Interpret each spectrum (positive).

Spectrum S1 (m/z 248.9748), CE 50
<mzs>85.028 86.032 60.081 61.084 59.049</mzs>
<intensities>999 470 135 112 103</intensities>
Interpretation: No annotation. The spectrum may be mixed. It comes off at 377 s.

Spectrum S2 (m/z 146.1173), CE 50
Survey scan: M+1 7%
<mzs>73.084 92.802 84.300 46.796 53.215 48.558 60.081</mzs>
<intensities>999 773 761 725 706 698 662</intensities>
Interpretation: Composition C7H16NO2+; not identified further. This scan alone may not settle the call. Some main peaks are unassigned, so the spectrum may be mixed. It comes off at 437 s.

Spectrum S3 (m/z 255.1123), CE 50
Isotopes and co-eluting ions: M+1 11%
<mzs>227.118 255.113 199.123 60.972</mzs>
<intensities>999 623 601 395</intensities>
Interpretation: Tentative composition C15H15N2O2+. Possibly formed in the source. (p = 0.61). It comes off at 50 s.
Peak assignments: m/z 255.113 precursor | m/z 227.118 C14H15N2O+ (CO lost) | m/z 199.123 C13H15N2+ (C2O2 lost)

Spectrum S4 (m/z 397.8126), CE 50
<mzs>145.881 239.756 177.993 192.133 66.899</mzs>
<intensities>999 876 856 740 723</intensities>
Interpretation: Likely inorganic or metal-containing ion. (p = 0.65). It comes off at 465 s.

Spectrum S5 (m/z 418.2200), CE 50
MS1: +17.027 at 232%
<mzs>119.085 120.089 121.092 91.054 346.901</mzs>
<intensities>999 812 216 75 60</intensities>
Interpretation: By mass alone: 119.085 C9H11+, 91.054 C7H7+. It comes off at 49 s.

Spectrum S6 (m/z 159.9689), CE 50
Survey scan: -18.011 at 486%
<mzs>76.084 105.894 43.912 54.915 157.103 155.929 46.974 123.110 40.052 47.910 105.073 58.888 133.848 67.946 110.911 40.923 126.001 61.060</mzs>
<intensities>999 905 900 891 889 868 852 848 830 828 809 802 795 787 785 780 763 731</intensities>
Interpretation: Likely inorganic or metal-containing ion. (p = 0.65). It comes off at 3 s.

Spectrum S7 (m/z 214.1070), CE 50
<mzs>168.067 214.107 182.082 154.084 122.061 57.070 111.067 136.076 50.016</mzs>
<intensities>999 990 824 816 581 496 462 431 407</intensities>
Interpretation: Tentative composition C10H16NO4+. (p = 0.73) The spectrum may be mixed. It comes off at 57 s.
Peak assignments: m/z 214.107 precursor | m/z 182.082 C9H12NO3+ (CH4O lost) | m/z 136.076 C8H10NO+ (C2H6O3 lost) | m/z 122.061 C7H8NO+ (C3H8O3 lost) | m/z 57.070 C4H9+

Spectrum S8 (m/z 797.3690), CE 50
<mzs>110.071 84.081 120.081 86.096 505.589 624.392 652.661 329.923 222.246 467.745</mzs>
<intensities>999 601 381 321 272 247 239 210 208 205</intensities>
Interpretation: By mass alone: 120.081 C8H10N+, 110.071 C5H8N3+, 86.096 C5H12N+, 84.081 C5H10N+. It comes off at 64 s.

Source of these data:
Source: Homo sapiens (uninfected)
Instrument: Thermo Orbitrap Exploris 240
Material: red blood cells
Health: uninfected
Time: 8 h
Treatment: vehicle (DMSO)
Sample: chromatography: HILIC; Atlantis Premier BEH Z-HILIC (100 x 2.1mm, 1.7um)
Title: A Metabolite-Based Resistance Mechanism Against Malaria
